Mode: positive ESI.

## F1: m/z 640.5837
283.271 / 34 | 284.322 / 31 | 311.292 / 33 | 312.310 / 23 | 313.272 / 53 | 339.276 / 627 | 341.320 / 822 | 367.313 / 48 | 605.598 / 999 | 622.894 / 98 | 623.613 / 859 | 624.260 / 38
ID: Ion formula C39H78NO5+; adduct and structure open. Some main peaks are unassigned, so the spectrum may be mixed. Retention 61.6 min.

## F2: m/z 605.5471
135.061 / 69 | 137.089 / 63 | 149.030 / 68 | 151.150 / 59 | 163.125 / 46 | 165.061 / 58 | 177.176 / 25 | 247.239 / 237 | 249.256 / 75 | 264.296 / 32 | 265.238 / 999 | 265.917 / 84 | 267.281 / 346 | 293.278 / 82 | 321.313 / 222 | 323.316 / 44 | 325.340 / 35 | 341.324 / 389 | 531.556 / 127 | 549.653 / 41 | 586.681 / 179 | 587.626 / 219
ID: Best ion formula, uncertain: C39H73O4+. Retention 61.6 min.

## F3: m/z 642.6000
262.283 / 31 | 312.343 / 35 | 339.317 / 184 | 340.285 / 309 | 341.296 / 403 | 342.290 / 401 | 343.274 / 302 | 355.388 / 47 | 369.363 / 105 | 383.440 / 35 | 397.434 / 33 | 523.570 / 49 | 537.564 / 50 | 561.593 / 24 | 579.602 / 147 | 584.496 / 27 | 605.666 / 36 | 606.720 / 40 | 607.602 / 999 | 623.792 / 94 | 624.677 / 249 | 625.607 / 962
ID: Best ion formula, uncertain: C39H80NO5+. Retention 61.7 min.

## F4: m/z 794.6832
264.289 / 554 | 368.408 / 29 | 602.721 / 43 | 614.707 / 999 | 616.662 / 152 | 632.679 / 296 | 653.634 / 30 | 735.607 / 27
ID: Ion formula C48H92NO7+; adduct and structure open. A better scan would help confirm this. Some main peaks are unassigned, so the spectrum may be mixed. Retention 61.7 min.

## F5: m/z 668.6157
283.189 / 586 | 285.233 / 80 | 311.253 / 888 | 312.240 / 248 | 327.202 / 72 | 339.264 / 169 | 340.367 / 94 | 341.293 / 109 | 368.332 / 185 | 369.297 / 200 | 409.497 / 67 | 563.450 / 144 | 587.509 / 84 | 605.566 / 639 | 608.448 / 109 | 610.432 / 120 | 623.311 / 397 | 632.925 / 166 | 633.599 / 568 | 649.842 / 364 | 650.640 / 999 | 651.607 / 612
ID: Best ion formula, uncertain: C41H82NO5+. Some main peaks are unassigned, so the spectrum may be mixed. Retention 61.7 min.

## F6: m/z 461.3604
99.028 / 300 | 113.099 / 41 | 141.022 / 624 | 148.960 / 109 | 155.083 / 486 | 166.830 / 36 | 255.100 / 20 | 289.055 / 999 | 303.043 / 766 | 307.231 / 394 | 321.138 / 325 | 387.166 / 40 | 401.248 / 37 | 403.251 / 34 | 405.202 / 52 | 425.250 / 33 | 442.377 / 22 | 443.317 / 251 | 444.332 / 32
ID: Ion formula C29H49O4+; adduct and structure open. A better scan would help confirm this. Some main peaks are unassigned, so the spectrum may be mixed. Retention 61.8 min.

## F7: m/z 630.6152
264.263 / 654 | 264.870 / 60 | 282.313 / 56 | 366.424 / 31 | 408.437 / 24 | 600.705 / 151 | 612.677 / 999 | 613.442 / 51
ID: Ion formula C42H80NO2+; adduct and structure open. A better scan would help confirm this. Some main peaks are unassigned, so the spectrum may be mixed. Retention 61.9 min.

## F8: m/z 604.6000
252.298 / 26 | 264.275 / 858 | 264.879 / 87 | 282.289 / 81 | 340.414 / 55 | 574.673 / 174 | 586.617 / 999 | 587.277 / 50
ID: Ion formula C40H78NO2+; adduct and structure open. A better scan would help confirm this. Some main peaks are unassigned, so the spectrum may be mixed. Retention 62.0 min.

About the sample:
Source: Mus musculus
Mass spectrometer: LTQ Orbitrap Velos
Method: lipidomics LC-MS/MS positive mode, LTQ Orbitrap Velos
Material: lung
Time: 4 days
Title: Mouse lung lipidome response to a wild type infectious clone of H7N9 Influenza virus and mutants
